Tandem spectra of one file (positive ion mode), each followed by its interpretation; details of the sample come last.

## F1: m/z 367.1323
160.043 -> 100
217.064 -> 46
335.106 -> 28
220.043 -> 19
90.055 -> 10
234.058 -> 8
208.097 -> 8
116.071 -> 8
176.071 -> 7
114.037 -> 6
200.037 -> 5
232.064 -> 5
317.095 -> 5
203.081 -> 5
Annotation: Likely COC(=O)C(NC(=O)Cc1ccccc1)C1NC(C(=O)O)C(C)(C)S1 (C17H22N2O5S, [M+H]+). Likely class: Carboxylic acids and derivatives. Retention 2.8 min.
Peak formulas, by exact mass: 335.106 C16H19N2O4S+ (loss of CH4O); 317.095 C16H17N2O3S+ (loss of CH6O2); 234.058 C12H12NO2S+ (loss of C5H11NO3); 232.064 C9H14NO4S+ (loss of C8H9NO); 220.043 C11H10NO2S+ (loss of C6H13NO3); 208.097 C11H14NO3+ (loss of C6H9NO2S); 203.081 C11H11N2O2+ (loss of C6H12O3S); 200.037 C8H10NO3S+ (loss of C9H13NO2); 176.071 C10H10NO2+ (loss of C7H13NO3S); 160.043 C6H10NO2S+; 116.071 C5H10NO2+; 114.037 C5H8NS+; 90.055 C3H8NO2+
Chance of each structure for C17H22N2O5S [M+H]+: 72% COC(=O)C(NC(=O)Cc1ccccc1)C1NC(C(=O)O)C(C)(C)S1; 28% not listed

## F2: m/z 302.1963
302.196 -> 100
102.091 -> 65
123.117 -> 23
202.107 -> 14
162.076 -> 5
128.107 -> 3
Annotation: Tentatively CC1(C)CC(OC(=O)CCC(=O)O)CC(C)(C)N1CCO or a related isomer (C15H27NO5, [M+H]+). Retention 2.9 min.
Peak formulas, by exact mass: 302.196 C15H28NO5+ (precursor); 202.107 C9H16NO4+ (loss of C6H12O); 162.076 C6H12NO4+ (loss of C9H16O); 128.107 C7H14NO+ (loss of C8H14O4); 123.117 C9H15+ (loss of C6H13NO5); 102.091 C5H12NO+
Chance of each structure for C15H27NO5 [M+H]+: 30% CC1(C)CC(O)CC(C)(C)N1CCOC(=O)CCC(=O)O; 30% CC1(C)CC(OC(=O)CCC(=O)O)CC(C)(C)N1CCO; 40% not listed

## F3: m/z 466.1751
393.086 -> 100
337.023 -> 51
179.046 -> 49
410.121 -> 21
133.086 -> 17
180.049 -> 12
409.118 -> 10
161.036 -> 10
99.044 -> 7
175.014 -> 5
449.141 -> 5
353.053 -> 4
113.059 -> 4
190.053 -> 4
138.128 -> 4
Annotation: Ion formula probably C19H34NO8P2+. This ion alone may not settle the call. Retention 2.9 min.
Peak formulas, by exact mass: 409.118 C16H27O8P2+ (loss of C3H7N); 393.086 C15H23O8P2+ (loss of C4H11N); 353.053 C12H19O8P2+ (loss of C7H15N); 337.023 C11H15O8P2+ (loss of C8H19N); 179.046 C6H12O4P+; 175.014 C6H8O4P+; 161.036 C6H10O3P+; 133.086 C6H13O3+; 113.059 C6H9O2+; 99.044 C5H7O2+

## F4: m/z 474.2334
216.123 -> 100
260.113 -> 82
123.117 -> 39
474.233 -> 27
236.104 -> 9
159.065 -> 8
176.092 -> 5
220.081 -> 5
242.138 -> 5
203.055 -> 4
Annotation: Ion formula probably C22H36NO10+. Retention 2.9 min.
Peak formulas, by exact mass: 474.233 C22H36NO10+ (precursor); 260.113 C11H18NO6+; 242.138 C12H20NO4+; 220.081 C8H14NO6+; 216.123 C10H18NO4+; 203.055 C8H11O6+; 176.092 C7H14NO4+; 159.065 C7H11O4+; 123.117 C9H15+

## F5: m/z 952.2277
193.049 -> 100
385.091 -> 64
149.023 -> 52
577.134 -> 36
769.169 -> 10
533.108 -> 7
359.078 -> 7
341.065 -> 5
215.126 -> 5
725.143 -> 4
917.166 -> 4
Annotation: C48H42NO20+; most likely C48H38O20 as [M+NH4]+. No structure assigned. Retention 3.0 min.
Peak formulas, by exact mass: 769.169 C47H29O11+ (loss of CH13NO9); 725.143 C45H25O10+; 577.134 C30H25O12+; 533.108 C28H21O11+; 385.091 C20H17O8+; 359.078 C18H15O8+; 341.065 C18H13O7+; 193.049 C10H9O4+; 149.023 C8H5O3+
Chance of each structure for C48H38O20 [M+NH4]+: 14% O=C(O)c1ccc(C(=O)OCCOC(=O)c2ccc(C(=O)OCCOC(=O)c3ccc(C(=O)OCCOC(=O)c4ccc(C(=O)OCCOC(=O)c5ccc(C(=O)O)cc5)cc4)cc3)cc2)cc1 (in silico); 5% O=C(O)c1ccccc1C(=O)OCCOC(=O)c1ccccc1C(=O)OCCOC(=O)c1ccccc1C(=O)OCCOC(=O)c1ccccc1C(=O)OCCOC(=O)c1ccccc1C(=O)O (in silico); 81% not listed

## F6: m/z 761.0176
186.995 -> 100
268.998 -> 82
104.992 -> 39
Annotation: Likely salt cluster ion: C18H27O18Na10+. Retention 3.3 min.

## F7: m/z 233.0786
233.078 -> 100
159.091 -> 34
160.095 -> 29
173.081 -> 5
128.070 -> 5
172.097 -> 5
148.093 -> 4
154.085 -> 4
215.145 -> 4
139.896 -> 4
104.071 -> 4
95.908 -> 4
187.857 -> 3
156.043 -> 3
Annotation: Small ions: 159.091 C10H11N2+, 104.071 C4H10NO2+. Often a marker: 159.091 (tryptophan immonium); isomers are possible. Retention 3.4 min.

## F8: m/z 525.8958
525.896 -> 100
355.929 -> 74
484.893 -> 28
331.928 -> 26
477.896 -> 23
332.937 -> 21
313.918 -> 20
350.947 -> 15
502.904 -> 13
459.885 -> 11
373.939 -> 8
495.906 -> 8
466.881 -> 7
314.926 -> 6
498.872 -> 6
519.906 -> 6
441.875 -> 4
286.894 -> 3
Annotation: Reads as inorganic or metal-containing ion. Retention 3.4 min.

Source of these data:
Source: Homo sapiens
MS platform: LTQ Orbitrap Velos
Material: primary human airway epithelial cells
Treatment: mock infection
Time: 48 h
Method: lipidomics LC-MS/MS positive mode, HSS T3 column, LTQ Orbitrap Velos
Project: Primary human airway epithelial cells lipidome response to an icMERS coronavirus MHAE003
